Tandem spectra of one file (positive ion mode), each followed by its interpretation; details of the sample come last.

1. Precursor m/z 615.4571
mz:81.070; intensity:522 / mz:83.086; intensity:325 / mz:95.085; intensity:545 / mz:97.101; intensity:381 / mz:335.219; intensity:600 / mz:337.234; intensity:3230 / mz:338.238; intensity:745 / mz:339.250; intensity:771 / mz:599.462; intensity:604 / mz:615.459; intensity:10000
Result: Ion formula probably C36H64NaO6+. Another ion of the same compound would help confirm this. Retention time: 5.7 min.
Fragment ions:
81.070 C6H9+
83.086 C6H11+
95.085 C7H11+
97.101 C7H13+
335.219 C18H32NaO4+
337.234 C18H34NaO4+
339.250 C18H36NaO4+
615.459 C36H64NaO6+ (precursor)

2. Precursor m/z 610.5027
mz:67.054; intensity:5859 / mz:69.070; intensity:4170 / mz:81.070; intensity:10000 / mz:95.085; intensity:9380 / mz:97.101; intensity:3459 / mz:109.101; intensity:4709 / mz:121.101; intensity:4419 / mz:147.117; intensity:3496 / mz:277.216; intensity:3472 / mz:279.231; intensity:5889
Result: Tentatively the lipid FA 36:4;O4 (C36H64O6, [M+NH4]+). Retention time: 5.7 min.
Fragment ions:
67.054 C5H7+
69.070 C5H9+
81.070 C6H9+
95.085 C7H11+
97.101 C7H13+
109.101 C8H13+
121.101 C9H13+
147.117 C11H15+
277.216 C18H29O2+
279.231 C18H31O2+

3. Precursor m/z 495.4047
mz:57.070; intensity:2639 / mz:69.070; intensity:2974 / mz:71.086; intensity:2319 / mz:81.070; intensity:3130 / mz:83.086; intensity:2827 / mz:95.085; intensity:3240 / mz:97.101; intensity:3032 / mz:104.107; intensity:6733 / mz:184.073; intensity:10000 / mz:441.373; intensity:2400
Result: Losses from the precursor: 3 H2O to 441.373. Low-mass fragments fit 104.107 C5H14NO+, 97.101 C7H13+, 95.085 C7H11+, 83.086 C6H11+, 81.070 C6H9+, 71.086 C5H11+, 69.070 C5H9+, 57.070 C4H9+. Possible markers: 104.107 (choline). Retention time: 5.7 min.

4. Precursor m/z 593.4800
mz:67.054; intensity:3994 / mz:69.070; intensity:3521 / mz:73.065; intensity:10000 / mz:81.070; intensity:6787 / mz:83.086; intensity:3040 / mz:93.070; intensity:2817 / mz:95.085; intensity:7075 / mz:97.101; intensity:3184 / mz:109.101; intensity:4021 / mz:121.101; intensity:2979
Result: Ion formula probably C36H65O6+. This scan alone may not settle the call. Retention time: 5.8 min.
Fragment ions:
67.054 C5H7+
69.070 C5H9+
73.065 C4H9O+
81.070 C6H9+
83.086 C6H11+
93.070 C7H9+
95.085 C7H11+
97.101 C7H13+
109.101 C8H13+
121.101 C9H13+

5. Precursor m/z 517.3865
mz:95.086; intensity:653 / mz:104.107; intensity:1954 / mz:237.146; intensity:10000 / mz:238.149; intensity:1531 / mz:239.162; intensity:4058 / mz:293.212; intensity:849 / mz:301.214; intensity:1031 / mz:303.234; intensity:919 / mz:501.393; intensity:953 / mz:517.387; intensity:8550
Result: C30H54NaO5+; most likely C30H54O5 as [M+Na]+. No structure assigned. This scan alone may not settle the call. Retention time: 5.8 min.
Fragment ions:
95.086 C7H11+
237.146 C12H22NaO3+
239.162 C12H24NaO3+
293.212 C18H29O3+
301.214 C18H30NaO2+
517.387 C30H54NaO5+ (precursor)

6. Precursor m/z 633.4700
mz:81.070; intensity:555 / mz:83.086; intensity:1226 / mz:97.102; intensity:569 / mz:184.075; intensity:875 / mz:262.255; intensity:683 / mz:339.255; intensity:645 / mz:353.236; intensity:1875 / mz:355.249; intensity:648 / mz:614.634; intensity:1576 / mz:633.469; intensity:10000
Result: Low-mass fragments fit 97.102 C7H13+, 83.086 C6H11+, 81.070 C6H9+. Retention time: 5.8 min.

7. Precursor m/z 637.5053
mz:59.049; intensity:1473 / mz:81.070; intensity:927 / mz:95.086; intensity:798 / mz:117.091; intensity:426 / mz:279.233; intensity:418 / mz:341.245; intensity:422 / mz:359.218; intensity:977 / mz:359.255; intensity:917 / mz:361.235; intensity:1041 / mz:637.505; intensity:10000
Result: Low-mass fragments fit 117.091 C6H13O2+, 95.086 C7H11+, 81.070 C6H9+, 59.049 C3H7O+. Retention time: 5.8 min.

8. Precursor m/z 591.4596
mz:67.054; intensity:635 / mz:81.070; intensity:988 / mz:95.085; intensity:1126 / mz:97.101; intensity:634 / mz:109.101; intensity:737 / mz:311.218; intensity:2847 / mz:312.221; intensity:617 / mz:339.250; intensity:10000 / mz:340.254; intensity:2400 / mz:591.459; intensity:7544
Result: Ion formula probably C36H63O6+. This scan alone may not settle the call. Retention time: 5.8 min.

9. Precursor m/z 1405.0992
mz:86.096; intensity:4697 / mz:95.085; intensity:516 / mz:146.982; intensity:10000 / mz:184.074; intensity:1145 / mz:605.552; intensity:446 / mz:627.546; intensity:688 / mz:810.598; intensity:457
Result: Low-mass fragments fit 95.085 C7H11+, 86.096 C5H12N+. Retention time: 5.8 min.

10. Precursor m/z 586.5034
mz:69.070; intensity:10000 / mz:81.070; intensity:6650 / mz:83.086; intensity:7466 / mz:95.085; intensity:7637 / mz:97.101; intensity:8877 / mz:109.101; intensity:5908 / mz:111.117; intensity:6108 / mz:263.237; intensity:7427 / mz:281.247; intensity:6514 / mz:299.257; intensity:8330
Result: Ion formula probably C34H68NO6+. Retention time: 5.8 min.
Fragment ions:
69.070 C5H9+
81.070 C6H9+
83.086 C6H11+
95.085 C7H11+
97.101 C7H13+
109.101 C8H13+
111.117 C8H15+
263.237 C18H31O+
281.247 C18H33O2+
299.257 C18H35O3+

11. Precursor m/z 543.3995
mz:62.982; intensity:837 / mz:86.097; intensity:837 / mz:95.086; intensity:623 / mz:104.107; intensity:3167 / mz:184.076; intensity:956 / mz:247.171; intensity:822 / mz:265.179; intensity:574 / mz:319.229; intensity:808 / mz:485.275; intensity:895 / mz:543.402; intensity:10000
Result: Low-mass fragments fit 104.107 C5H14NO+, 95.086 C7H11+, 86.097 C5H12N+. Possible markers: 104.107 (choline). Retention time: 5.8 min.

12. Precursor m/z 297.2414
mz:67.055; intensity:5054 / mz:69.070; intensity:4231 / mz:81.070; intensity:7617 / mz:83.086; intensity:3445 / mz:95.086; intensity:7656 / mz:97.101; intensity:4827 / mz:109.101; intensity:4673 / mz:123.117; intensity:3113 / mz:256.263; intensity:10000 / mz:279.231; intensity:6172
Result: The ion is C18H33O3+. Retention time: 5.8 min.
Fragment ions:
67.055 C5H7+
69.070 C5H9+
81.070 C6H9+
83.086 C6H11+
95.086 C7H11+
97.101 C7H13+
109.101 C8H13+
123.117 C9H15+
279.231 C18H31O2+ (H2O lost)

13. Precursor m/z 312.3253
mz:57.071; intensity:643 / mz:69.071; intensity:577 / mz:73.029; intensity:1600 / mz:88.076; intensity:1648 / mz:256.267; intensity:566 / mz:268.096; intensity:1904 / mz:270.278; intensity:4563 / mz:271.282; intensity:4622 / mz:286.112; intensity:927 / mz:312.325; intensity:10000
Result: Ion formula probably C20H42NO+. Retention time: 5.8 min.

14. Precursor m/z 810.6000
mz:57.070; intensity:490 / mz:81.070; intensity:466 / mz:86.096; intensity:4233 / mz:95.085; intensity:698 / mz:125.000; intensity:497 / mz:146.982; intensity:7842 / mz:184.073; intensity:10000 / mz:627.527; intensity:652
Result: C46H85NO8P+; most likely C46H84NO8P as [M+H]+. No structure assigned. Likely class: Glycerophospholipids. Retention time: 5.9 min.
Fragment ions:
57.070 C4H9+
81.070 C6H9+
86.096 C5H12N+
95.085 C7H11+
125.000 C2H6O4P+
184.073 C5H15NO4P+

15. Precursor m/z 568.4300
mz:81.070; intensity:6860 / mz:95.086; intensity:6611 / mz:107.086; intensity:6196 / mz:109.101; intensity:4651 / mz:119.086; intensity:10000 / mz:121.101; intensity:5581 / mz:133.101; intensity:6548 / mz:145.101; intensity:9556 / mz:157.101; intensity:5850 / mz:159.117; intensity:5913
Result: Low-mass fragments fit 159.117 C12H15+, 157.101 C12H13+, 145.101 C11H13+, 133.101 C10H13+, 121.101 C9H13+, 119.086 C9H11+, 109.101 C8H13+, 107.086 C8H11+, 95.086 C7H11+, 81.070 C6H9+. Ranked ion formulas (unconfirmed): C31H58N3O6+ (score 0.11, explains 100%). Retention time: 5.9 min.

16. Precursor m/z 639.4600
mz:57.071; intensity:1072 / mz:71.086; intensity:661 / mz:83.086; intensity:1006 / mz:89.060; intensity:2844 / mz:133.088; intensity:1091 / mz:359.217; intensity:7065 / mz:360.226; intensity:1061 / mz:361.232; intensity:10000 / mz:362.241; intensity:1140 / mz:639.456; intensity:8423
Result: Low-mass fragments fit 89.060 C4H9O2+, 83.086 C6H11+, 71.086 C5H11+, 57.071 C4H9+. Possible markers: 89.060 (polyethylene glycol unit). Retention time: 5.9 min.

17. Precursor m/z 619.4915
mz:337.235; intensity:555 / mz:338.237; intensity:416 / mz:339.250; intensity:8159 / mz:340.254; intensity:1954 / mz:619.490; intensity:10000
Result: Ion formula probably C36H68NaO6+. Retention time: 5.9 min.
Fragment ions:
337.235 C18H34NaO4+
339.250 C18H36NaO4+
619.490 C36H68NaO6+ (precursor)

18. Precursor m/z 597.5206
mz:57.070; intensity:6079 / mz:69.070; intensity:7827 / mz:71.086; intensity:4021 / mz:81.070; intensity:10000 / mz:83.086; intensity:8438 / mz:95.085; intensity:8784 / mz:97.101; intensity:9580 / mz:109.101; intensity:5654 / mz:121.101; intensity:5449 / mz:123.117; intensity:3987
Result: Ranked ion formulas (unconfirmed): C35H69N2O5+ (score 0.62, explains 88%); C40H69O3+ (score 0.36, explains 88%). The first would be C35H68N2O5 as [M+H]+. Assuming C35H69N2O5+: peaks explained: 123.117 C9H15+, 121.101 C9H13+, 109.101 C8H13+, 97.101 C7H13+, 95.085 C7H11+, 83.086 C6H11+, 81.070 C6H9+, 71.086 C5H11+, 69.070 C5H9+, 57.070 C4H9+. Retention time: 5.9 min.

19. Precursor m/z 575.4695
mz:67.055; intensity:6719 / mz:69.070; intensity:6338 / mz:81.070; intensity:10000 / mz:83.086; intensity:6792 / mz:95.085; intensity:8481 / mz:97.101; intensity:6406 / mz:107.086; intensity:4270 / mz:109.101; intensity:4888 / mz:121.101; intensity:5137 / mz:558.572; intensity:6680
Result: Ion formula probably C36H63O5+. This scan alone may not settle the call. Retention time: 5.9 min.
Fragment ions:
67.055 C5H7+
69.070 C5H9+
81.070 C6H9+
83.086 C6H11+
95.085 C7H11+
97.101 C7H13+
107.086 C8H11+
109.101 C8H13+
121.101 C9H13+

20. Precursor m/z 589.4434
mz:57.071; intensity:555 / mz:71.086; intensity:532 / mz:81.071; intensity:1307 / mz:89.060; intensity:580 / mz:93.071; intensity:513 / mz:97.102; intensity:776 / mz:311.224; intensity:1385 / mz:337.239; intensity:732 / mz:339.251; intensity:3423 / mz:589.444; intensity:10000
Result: Ion formula probably C36H61O6+. This scan alone may not settle the call. Retention time: 5.9 min.
Fragment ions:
57.071 C4H9+
71.086 C5H11+
81.071 C6H9+
93.071 C7H9+
97.102 C7H13+
311.224 C18H31O4+
337.239 C20H33O4+
339.251 C20H35O4+
589.444 C36H61O6+ (precursor)

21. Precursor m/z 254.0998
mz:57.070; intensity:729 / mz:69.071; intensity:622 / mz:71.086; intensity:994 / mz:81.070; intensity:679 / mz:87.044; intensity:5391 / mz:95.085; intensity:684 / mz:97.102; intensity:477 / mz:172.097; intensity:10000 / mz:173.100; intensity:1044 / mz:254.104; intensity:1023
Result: [M+Na]+ of C10H17NO5; best candidate, uncertain: 2-[acetyl(2-acetyloxyethyl)amino]ethyl acetate, CC(=O)OCCN(CCOC(C)=O)C(C)=O. Retention time: 5.9 min.
Chance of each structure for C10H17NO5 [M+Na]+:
2-[acetyl(2-acetyloxyethyl)amino]ethyl acetate, CC(=O)OCCN(CCOC(C)=O)C(C)=O, p=62%
other, p=38%
Fragment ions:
57.070 C4H9+
69.071 C5H9+
71.086 C5H11+
81.070 C6H9+
87.044 C4H7O2+
95.085 C7H11+
97.102 C7H13+
172.097 C8H14NO3+ (C2H3NaO2 lost)

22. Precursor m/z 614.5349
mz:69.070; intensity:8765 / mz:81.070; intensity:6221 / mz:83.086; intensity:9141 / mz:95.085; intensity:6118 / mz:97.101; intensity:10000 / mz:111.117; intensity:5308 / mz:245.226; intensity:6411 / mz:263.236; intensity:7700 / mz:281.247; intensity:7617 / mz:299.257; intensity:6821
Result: Ion formula probably C36H72NO6+. Retention time: 6.0 min.
Fragment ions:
69.070 C5H9+
81.070 C6H9+
83.086 C6H11+
95.085 C7H11+
97.101 C7H13+
111.117 C8H15+
245.226 C18H29+
263.236 C18H31O+
281.247 C18H33O2+
299.257 C18H35O3+

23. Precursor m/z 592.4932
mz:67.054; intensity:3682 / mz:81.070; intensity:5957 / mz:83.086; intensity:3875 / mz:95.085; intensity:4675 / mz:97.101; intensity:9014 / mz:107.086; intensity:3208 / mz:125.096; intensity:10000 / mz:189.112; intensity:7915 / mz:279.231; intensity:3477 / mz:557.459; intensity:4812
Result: Ion formula probably C36H66NO5+. Another ion of the same compound would help confirm this. Retention time: 6.0 min.
Fragment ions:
67.054 C5H7+
81.070 C6H9+
83.086 C6H11+
95.085 C7H11+
97.101 C7H13+
107.086 C8H11+
125.096 C8H13O+
189.112 C9H17O4+
279.231 C18H31O2+
557.459 C36H61O4+ (H2O + NH3 lost)

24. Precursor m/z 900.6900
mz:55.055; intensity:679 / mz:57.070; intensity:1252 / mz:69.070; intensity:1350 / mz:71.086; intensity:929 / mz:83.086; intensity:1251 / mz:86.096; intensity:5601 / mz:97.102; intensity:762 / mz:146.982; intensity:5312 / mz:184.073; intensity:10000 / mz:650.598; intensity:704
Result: Low-mass fragments fit 97.102 C7H13+, 86.096 C5H12N+, 83.086 C6H11+, 71.086 C5H11+, 69.070 C5H9+, 57.070 C4H9+, 55.055 C4H7+. Retention time: 6.0 min.

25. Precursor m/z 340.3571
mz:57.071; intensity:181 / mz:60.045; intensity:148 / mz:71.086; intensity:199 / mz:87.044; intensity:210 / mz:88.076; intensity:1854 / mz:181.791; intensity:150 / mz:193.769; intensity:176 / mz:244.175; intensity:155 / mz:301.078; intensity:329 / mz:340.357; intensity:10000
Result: Ion formula probably C22H46NO+. Retention time: 6.1 min.
Chance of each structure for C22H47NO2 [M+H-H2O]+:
Stearyldiethanolamine, CCCCCCCCCCCCCCCCCCN(CCO)CCO, p=16%
other, p=84%
Fragment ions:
57.071 C4H9+
60.045 C2H6NO+
71.086 C5H11+
88.076 C4H10NO+
340.357 C22H46NO+ (precursor)

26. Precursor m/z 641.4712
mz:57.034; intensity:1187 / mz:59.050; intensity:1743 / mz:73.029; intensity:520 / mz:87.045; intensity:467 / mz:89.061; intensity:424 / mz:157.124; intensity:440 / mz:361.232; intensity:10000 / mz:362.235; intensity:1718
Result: Low-mass fragments fit 73.029 C3H5O2+, 59.050 C3H7O+, 57.034 C3H5O+. Retention time: 6.1 min.

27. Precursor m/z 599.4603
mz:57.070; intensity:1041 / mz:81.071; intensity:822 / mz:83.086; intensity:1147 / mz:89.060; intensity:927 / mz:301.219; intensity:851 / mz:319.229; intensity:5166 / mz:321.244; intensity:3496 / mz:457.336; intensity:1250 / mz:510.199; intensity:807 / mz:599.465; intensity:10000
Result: Low-mass fragments fit 89.060 C4H9O2+, 83.086 C6H11+, 81.071 C6H9+, 57.070 C4H9+. Possible markers: 89.060 (polyethylene glycol unit). Retention time: 6.1 min.

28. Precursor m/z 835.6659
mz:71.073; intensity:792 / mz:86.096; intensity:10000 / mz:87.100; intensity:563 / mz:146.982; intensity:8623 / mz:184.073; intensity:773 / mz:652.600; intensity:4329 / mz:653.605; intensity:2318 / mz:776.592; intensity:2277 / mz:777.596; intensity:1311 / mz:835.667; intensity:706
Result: Probably SM 42:2;O2, C47H93N2O6P, as [M+Na]+. Retention time: 6.1 min.
Fragment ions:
86.096 C5H12N+
146.982 C2H5NaO4P+
776.592 C44H84NNaO6P+ (C3H9N lost)
835.667 C47H93N2NaO6P+ (precursor)

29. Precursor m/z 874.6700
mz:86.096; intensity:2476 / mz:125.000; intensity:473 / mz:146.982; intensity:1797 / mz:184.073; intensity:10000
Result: C52H93NO7P+; most likely C52H92NO7P as [M+H]+. No structure assigned. Likely class: Glycerophospholipids. This scan alone may not settle the call. Retention time: 6.1 min.
Fragment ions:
86.096 C5H12N+
125.000 C2H6O4P+
184.073 C5H15NO4P+

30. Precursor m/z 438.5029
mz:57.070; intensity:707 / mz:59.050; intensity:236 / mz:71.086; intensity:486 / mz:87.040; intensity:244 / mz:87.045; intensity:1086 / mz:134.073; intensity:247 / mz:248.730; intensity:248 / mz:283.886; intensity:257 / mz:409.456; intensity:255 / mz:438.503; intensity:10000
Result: Ion formula probably C30H64N+. Retention time: 6.1 min.

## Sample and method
Source: Homo sapiens
Instrument: Q Exactive
Preparation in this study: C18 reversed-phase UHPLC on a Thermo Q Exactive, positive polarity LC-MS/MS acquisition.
Method: C18 RP-UHPLC, positive mode, Q Exactive
Material: blood plasma
Study: ONR HumanStudy
Repository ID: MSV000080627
